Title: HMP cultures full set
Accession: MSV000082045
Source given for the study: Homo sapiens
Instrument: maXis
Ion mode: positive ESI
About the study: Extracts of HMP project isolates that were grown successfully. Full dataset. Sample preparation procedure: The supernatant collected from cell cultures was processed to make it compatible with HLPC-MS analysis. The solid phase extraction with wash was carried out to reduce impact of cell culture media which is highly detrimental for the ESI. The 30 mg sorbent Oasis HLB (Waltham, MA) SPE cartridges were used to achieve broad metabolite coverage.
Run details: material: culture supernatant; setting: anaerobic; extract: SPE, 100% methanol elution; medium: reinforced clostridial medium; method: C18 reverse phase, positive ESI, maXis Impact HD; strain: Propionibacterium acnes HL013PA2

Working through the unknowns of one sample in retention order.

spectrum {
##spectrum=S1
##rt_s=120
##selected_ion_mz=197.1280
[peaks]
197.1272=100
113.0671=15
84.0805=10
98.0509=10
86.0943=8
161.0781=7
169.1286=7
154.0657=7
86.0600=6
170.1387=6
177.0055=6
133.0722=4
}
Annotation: Tentative composition C10H17N2O2+. A better scan would help confirm this.

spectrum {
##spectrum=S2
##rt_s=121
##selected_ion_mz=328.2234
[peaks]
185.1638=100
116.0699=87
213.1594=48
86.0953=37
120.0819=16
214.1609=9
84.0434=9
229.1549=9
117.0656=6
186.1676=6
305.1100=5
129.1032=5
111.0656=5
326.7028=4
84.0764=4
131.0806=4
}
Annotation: Tentatively Ile-Val-Pro, CCC(C)C(N)C(=O)NC(C(=O)N1CCCC1C(=O)O)C(C)C or a related isomer (C16H29N3O4, [M+H]+).
Ranked candidates for C16H29N3O4 [M+H]+: 0.29 Val-Leu-Pro, CC(C)CC(NC(=O)C(N)C(C)C)C(=O)N1CCCC1C(=O)O; 0.14 Val-Ile-Pro, CCC(C)C(NC(=O)C(N)C(C)C)C(=O)N1CCCC1C(=O)O; 0.06 Ile-Val-Pro, CCC(C)C(N)C(=O)NC(C(=O)N1CCCC1C(=O)O)C(C)C; 0.05 Leu-Val-Pro, CC(C)CC(N)C(=O)NC(C(=O)N1CCCC1C(=O)O)C(C)C; 0.46 other

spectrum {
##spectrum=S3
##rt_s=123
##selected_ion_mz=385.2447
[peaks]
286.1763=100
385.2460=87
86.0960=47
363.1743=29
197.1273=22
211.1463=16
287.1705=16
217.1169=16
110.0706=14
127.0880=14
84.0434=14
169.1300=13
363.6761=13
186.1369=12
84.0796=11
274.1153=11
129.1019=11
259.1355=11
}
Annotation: C18H33N4O5+; most likely C18H32N4O5 as [M+H]+. No structure assigned. Likely class: Polypeptides. A better scan would help confirm this.
Ranked candidates for C18H32N4O5 [M+H]+: 0.06 CC(C)CC(NC(=O)C1CCCN1C(=O)C(N)C(C)C)C(=O)NCC(=O)O (in silico); 0.06 CCC(C)C(NC(=O)C1CCCN1C(=O)C(N)C(C)C)C(=O)NCC(=O)O (in silico); 0.88 other

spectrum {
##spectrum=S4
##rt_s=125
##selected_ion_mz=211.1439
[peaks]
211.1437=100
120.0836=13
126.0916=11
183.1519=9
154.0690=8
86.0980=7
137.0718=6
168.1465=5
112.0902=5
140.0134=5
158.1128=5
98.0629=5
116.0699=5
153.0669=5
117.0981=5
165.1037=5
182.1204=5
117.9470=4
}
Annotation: Tentative composition C11H19N2O2+. Possibly formed in the source.

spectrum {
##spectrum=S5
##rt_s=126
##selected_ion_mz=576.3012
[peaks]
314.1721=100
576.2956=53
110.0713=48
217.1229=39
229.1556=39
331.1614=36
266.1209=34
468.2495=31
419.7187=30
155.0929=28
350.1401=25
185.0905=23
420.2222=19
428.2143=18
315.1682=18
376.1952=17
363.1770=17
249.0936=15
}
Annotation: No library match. No formula scored well.

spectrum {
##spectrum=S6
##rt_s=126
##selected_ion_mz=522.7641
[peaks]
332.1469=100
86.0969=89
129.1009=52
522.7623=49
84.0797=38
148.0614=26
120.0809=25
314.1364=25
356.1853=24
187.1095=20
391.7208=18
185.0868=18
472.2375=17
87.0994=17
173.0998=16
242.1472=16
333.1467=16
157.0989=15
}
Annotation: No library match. No formula scored well. Fragments with one fitting formula: 120.0809 C8H10N+, 86.0969 C5H12N+, 84.0797 C5H10N+.

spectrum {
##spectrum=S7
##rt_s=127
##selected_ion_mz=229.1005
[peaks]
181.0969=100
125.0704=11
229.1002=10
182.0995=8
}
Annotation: Tentatively cyclo(methionylpropyl), CSCCC1NC(=O)C2CCCN2C1=O or a related isomer (C10H16N2O2S, [M+H]+).
Ranked candidates for C10H16N2O2S [M+H]+: 0.59 cyclo(methionylpropyl), CSCCC1NC(=O)C2CCCN2C1=O; 0.41 other

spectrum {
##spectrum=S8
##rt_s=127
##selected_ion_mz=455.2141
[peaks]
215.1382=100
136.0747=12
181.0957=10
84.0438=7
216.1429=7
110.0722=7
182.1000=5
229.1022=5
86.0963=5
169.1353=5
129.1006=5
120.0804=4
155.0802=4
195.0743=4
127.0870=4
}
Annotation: Tentative composition C20H31N4O8+.
